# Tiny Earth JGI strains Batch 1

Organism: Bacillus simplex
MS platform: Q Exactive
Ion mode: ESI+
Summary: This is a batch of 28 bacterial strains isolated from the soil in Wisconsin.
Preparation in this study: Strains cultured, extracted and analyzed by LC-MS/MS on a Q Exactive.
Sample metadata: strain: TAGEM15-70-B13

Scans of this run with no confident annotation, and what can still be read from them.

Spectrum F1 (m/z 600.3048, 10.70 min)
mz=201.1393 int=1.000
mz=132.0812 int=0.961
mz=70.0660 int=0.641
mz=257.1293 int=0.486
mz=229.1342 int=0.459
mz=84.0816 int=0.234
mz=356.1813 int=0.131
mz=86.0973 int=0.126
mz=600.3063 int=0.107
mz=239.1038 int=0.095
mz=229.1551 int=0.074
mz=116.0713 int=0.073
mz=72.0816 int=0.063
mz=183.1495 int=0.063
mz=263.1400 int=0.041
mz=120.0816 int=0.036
C30H42N5O8+; most likely C30H41N5O8 as [M+H]+. No structure assigned.
Peak assignments: 600.3063: C30H42N5O8+ (precursor) | 263.1400: C14H19N2O3+ | 257.1293: C15H17N2O2+ | 239.1038: C11H15N2O4+ | 229.1551: C11H21N2O3+ | 229.1342: C14H17N2O+ | 201.1393: C13H17N2+ | 183.1495: C10H19N2O+ | 132.0812: C9H10N+ | 116.0713: C5H10NO2+ | 86.0973: C5H12N+ | 84.0816: C5H10N+ | 72.0816: C4H10N+ | 70.0660: C4H8N+

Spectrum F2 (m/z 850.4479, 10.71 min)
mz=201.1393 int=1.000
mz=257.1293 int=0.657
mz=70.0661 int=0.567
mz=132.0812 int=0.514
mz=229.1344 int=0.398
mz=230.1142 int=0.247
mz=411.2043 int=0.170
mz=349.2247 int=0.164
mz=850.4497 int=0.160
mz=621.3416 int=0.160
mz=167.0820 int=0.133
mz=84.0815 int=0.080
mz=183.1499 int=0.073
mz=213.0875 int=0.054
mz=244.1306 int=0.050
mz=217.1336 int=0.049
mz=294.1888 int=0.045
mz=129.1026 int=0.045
Best ion formula, uncertain: C42H60N9O10+.
Peak assignments: 850.4497: C42H60N9O10+ (precursor) | 349.2247: C18H29N4O3+ | 294.1888: C9H24N7O4+ | 257.1293: C15H17N2O2+ | 230.1142: C9H16N3O4+ | 229.1344: C14H17N2O+ | 217.1336: C13H17N2O+ | 213.0875: C9H13N2O4+ | 201.1393: C13H17N2+ | 183.1499: C10H19N2O+ | 167.0820: C8H11N2O2+ | 132.0812: C9H10N+ | 129.1026: C6H13N2O+ | 84.0815: C5H10N+ | 70.0661: C4H8N+

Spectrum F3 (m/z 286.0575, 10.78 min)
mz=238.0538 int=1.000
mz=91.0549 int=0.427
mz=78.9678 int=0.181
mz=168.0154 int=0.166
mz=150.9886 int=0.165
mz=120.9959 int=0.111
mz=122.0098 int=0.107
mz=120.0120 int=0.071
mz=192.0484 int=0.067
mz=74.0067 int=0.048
Mass differences fit CH4S to 238.0538. Small ions: 91.0549 C7H7+. Ranked ion formulas (unconfirmed): C12H16NO3S2+ (82% of fragment height). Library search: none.

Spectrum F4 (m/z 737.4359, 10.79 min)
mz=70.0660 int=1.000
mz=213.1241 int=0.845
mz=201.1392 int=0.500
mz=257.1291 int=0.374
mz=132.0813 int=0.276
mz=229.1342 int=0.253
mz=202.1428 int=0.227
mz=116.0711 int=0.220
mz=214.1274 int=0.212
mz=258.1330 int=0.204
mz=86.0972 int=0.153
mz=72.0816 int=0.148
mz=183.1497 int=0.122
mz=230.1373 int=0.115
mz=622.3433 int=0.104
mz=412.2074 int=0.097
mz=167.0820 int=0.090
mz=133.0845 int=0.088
Small ions: 167.0820 C8H11N2O2+, 132.0813 C9H10N+, 116.0711 C5H10NO2+, 86.0972 C5H12N+. No confident formula. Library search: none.

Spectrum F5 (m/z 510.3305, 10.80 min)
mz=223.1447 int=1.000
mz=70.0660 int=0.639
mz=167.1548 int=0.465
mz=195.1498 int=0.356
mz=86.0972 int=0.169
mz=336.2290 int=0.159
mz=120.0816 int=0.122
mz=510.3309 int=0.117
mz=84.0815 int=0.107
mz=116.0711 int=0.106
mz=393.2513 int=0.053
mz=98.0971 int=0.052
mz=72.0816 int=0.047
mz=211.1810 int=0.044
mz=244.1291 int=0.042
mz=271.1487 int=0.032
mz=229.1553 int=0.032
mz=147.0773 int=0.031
Small ions: 167.1548 C10H19N2+, 120.0816 C8H10N+, 116.0711 C5H10NO2+, 98.0971 C6H12N+, 86.0972 C5H12N+, 84.0815 C5H10N+. No confident formula. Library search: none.

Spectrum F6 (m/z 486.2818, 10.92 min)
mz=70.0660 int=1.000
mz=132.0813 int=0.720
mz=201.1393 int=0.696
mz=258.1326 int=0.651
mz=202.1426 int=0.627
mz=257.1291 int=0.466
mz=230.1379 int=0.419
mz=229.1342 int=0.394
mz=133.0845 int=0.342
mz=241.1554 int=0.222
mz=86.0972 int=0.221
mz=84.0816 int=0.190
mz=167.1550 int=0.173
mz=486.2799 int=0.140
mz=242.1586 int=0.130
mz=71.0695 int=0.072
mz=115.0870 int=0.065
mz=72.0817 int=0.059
Best ion formula, uncertain: C26H37N4O5+. The selected precursor is its M+1 isotope peak.

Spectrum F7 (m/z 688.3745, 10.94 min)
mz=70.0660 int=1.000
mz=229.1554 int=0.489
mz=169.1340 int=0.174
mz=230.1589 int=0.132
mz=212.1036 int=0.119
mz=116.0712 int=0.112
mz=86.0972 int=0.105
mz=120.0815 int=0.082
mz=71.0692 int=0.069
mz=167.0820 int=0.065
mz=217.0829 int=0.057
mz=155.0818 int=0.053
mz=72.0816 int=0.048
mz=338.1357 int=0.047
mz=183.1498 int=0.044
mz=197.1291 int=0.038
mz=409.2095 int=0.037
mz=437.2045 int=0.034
Small ions: 169.1340 C9H17N2O+, 167.0820 C8H11N2O2+, 155.0818 C7H11N2O2+, 120.0815 C8H10N+, 116.0712 C5H10NO2+, 86.0972 C5H12N+. No confident formula. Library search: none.

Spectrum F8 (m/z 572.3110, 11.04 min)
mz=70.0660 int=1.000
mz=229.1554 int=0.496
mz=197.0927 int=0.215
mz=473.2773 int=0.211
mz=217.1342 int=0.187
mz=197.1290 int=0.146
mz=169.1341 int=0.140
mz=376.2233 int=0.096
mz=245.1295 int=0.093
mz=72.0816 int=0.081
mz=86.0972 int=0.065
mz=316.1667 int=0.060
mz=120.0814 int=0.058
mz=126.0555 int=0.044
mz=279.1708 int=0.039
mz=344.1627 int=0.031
C29H42N5O7+; most likely C29H41N5O7 as [M+H]+. No structure assigned.
Peak assignments: 473.2773: C25H37N4O5+ (loss of C4H5NO2) | 376.2233: C20H30N3O4+ | 316.1667: C17H22N3O3+ | 245.1295: C14H17N2O2+ | 229.1554: C11H21N2O3+ | 217.1342: C13H17N2O+ | 197.1290: C10H17N2O2+ | 197.0927: C9H13N2O3+ | 169.1341: C9H17N2O+ | 126.0555: C6H8NO2+ | 120.0814: C8H10N+ | 86.0972: C5H12N+ | 72.0816: C4H10N+ | 70.0660: C4H8N+

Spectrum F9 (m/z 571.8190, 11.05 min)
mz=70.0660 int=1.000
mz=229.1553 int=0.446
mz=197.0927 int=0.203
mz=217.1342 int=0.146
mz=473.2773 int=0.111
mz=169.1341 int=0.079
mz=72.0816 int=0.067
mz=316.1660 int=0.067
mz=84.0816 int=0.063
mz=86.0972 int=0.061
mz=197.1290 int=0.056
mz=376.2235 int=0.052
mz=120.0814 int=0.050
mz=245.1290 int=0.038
Small ions: 169.1341 C9H17N2O+, 120.0814 C8H10N+, 86.0972 C5H12N+, 84.0816 C5H10N+. No confident formula. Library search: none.

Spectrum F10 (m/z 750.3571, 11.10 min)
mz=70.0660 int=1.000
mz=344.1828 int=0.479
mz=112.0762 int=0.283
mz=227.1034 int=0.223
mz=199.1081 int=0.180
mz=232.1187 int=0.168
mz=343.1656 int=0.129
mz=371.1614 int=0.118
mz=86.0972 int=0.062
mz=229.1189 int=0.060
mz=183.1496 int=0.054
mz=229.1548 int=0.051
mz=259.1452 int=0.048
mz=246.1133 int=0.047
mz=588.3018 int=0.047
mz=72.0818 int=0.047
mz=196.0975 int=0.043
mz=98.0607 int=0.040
Small ions: 112.0762 C6H10NO+, 86.0972 C5H12N+. No confident formula. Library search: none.

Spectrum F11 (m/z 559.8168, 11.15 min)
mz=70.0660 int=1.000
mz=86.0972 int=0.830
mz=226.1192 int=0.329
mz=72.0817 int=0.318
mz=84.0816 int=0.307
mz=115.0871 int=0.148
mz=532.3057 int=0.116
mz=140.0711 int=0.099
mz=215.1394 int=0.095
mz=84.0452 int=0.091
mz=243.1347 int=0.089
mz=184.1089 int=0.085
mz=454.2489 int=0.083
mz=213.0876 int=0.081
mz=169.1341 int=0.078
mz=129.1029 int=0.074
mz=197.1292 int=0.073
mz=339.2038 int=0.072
Small ions: 169.1341 C9H17N2O+, 140.0711 C7H10NO2+, 129.1029 C6H13N2O+, 115.0871 C5H11N2O+, 86.0972 C5H12N+, 84.0816 C5H10N+, 84.0452 C4H6NO+. No confident formula. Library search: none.

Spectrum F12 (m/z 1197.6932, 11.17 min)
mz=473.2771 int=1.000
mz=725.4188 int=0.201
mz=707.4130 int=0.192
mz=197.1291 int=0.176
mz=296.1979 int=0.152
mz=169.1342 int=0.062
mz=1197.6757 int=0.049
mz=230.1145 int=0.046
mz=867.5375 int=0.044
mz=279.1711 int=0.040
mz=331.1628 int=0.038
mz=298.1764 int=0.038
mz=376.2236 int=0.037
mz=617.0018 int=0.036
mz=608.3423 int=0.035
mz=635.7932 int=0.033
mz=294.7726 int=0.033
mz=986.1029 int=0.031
Best ion formula, uncertain: C58H93N12O15+.
Peak assignments: 296.1979: C15H26N3O3+ | 230.1145: C9H16N3O4+ | 197.1291: C10H17N2O2+ | 169.1342: C9H17N2O+

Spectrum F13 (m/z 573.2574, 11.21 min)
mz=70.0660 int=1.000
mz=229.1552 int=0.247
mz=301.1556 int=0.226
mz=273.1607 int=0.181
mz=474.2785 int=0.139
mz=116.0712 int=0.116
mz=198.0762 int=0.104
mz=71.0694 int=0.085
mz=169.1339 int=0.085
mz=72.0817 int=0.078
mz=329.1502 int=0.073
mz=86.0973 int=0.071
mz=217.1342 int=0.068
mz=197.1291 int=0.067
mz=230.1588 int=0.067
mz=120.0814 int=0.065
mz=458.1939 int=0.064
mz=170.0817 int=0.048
Small ions: 169.1339 C9H17N2O+, 120.0814 C8H10N+, 116.0712 C5H10NO2+, 86.0973 C5H12N+. No confident formula. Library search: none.

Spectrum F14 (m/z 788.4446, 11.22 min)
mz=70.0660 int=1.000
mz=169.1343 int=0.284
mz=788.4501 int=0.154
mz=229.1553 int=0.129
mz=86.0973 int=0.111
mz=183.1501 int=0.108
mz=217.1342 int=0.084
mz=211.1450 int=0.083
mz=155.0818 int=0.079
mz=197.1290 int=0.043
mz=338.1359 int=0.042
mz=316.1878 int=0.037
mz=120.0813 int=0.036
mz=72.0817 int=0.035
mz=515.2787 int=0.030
Small ions: 169.1343 C9H17N2O+, 155.0818 C7H11N2O2+. No confident formula. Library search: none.

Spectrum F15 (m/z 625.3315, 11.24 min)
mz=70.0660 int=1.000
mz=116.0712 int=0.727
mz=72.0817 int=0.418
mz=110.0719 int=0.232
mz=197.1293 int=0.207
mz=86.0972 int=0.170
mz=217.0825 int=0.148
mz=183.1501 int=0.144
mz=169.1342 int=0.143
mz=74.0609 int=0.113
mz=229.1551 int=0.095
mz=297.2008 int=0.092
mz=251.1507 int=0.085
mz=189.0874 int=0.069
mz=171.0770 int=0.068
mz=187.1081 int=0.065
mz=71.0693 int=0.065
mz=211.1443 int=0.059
Small ions: 171.0770 C7H11N2O3+, 169.1342 C9H17N2O+, 116.0712 C5H10NO2+, 110.0719 C5H8N3+, 86.0972 C5H12N+. No confident formula. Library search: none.

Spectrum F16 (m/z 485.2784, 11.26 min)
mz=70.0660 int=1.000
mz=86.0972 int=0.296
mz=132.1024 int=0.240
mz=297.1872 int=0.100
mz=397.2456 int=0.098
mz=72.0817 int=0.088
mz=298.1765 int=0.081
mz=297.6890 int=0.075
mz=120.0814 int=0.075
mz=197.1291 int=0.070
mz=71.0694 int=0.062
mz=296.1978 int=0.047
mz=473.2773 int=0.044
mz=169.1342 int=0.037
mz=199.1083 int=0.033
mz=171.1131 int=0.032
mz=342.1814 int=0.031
Small ions: 132.1024 C6H14NO2+, 120.0814 C8H10N+, 86.0972 C5H12N+. No confident formula. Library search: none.

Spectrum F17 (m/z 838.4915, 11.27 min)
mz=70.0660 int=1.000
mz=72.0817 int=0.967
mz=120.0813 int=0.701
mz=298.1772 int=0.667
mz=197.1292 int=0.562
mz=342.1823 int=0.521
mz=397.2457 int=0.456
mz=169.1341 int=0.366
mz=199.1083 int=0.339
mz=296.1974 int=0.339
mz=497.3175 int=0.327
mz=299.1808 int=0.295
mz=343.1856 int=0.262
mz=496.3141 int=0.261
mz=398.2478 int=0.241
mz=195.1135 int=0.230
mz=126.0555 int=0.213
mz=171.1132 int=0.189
Small ions: 171.1132 C8H15N2O2+, 169.1341 C9H17N2O+, 126.0555 C6H8NO2+, 120.0813 C8H10N+. No confident formula. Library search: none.

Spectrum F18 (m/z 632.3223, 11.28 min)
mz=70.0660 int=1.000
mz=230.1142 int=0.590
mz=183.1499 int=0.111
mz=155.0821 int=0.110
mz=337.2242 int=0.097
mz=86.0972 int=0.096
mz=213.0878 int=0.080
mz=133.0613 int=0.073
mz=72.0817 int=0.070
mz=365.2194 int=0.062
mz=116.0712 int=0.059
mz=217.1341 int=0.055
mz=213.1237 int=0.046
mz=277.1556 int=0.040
Best ion formula, uncertain: C30H46N7O6S+. The call may need more than this one scan.
Peak assignments: 365.2194: C18H29N4O4+ | 337.2242: C17H29N4O3+ | 277.1556: C15H21N2O3+ | 230.1142: C9H16N3O4+ | 217.1341: C13H17N2O+ | 213.1237: C10H17N2O3+ | 213.0878: C9H13N2O4+ | 183.1499: C10H19N2O+ | 155.0821: C7H11N2O2+ | 133.0613: C4H9N2O3+ | 116.0712: C5H10NO2+ | 86.0972: C5H12N+ | 72.0817: C4H10N+ | 70.0660: C4H8N+
Structure candidates for C30H45N7O6S [M+H]+, most likely first: 22% CSCCC(NC(=O)C(C)N)C(=O)NC(CCCCN)C(=O)N1CCCC1C(=O)NC(Cc1c[nH]c2ccccc12)C(=O)O | 78% other

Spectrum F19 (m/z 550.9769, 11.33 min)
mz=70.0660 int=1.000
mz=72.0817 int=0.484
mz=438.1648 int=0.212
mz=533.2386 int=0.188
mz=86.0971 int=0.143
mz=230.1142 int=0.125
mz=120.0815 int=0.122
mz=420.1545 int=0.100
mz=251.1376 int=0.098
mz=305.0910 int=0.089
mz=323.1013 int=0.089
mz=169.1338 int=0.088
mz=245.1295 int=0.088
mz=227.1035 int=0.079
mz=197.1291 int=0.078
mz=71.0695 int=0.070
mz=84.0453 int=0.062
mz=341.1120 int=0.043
Small ions: 169.1338 C9H17N2O+, 120.0815 C8H10N+, 86.0971 C5H12N+. No confident formula. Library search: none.

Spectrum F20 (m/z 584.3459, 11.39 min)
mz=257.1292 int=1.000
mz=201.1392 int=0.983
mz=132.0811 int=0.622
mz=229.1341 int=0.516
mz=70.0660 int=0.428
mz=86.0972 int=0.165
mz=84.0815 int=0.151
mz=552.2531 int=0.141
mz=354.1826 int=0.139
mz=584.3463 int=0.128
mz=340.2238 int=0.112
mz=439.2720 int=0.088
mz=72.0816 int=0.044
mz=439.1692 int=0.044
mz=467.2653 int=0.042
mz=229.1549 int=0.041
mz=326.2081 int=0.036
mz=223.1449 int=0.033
Small ions: 132.0811 C9H10N+, 86.0972 C5H12N+, 84.0815 C5H10N+. No confident formula. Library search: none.

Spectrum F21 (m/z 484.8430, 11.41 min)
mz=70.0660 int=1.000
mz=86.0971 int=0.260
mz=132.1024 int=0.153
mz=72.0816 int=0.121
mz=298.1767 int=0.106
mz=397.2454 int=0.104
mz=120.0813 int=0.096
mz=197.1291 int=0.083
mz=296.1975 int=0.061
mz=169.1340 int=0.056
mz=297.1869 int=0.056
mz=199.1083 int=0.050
Small ions: 169.1340 C9H17N2O+, 132.1024 C6H14NO2+, 120.0813 C8H10N+, 86.0971 C5H12N+. No confident formula. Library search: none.

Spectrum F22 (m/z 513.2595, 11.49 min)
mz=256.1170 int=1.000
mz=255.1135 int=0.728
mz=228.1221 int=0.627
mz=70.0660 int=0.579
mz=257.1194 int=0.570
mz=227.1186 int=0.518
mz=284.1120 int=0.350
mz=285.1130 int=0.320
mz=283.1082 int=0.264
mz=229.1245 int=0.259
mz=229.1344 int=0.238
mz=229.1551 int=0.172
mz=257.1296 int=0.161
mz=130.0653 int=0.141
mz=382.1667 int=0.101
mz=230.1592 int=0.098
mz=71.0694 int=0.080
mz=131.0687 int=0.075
Small ions: 130.0653 C9H8N+. No confident formula. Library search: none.

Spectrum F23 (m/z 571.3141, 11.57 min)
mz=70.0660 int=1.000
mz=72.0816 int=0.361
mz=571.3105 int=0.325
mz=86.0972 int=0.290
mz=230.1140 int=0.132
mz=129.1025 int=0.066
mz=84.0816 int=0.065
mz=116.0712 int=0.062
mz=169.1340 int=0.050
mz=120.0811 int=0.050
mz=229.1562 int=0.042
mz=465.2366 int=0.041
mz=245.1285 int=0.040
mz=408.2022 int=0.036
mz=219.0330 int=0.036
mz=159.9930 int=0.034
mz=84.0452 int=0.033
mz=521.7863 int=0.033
Small ions: 129.1025 C6H13N2O+, 116.0712 C5H10NO2+, 86.0972 C5H12N+, 84.0816 C5H10N+. No confident formula. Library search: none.

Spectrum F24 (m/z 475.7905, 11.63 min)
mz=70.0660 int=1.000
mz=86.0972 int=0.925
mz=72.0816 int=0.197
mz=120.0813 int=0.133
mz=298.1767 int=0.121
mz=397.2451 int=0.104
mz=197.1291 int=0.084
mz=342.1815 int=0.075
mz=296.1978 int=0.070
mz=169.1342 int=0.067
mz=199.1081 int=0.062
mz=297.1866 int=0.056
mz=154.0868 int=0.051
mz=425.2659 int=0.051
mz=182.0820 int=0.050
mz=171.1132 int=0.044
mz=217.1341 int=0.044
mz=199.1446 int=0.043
Small ions: 169.1342 C9H17N2O+, 154.0868 C8H12NO2+, 120.0813 C8H10N+, 86.0972 C5H12N+. No confident formula. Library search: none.

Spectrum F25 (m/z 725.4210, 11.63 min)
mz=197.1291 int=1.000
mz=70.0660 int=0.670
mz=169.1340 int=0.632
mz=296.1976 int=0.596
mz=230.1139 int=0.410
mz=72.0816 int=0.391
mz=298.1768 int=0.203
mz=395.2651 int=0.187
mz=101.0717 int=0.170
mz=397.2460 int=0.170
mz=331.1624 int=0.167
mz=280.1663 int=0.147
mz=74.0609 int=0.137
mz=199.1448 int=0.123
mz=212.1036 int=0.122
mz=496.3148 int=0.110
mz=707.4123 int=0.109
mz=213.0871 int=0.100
C33H57N8O10+; most likely C33H56N8O10 as [M+H]+. No structure assigned. Likely class: Carboxylic acids and derivatives.
Peak assignments: 707.4123: C33H55N8O9+ (loss of H2O) | 395.2651: C19H39O8+ | 331.1624: C13H23N4O6+ | 298.1768: C14H24N3O4+ | 296.1976: C15H26N3O3+ | 280.1663: C14H22N3O3+ | 230.1139: C9H16N3O4+ | 213.0871: C9H13N2O4+ | 212.1036: C9H14N3O3+ | 199.1448: C10H19N2O2+ | 197.1291: C10H17N2O2+ | 169.1340: C9H17N2O+ | 101.0717: C4H9N2O+ | 74.0609: C3H8NO+ | 72.0816: C4H10N+ | 70.0660: C4H8N+
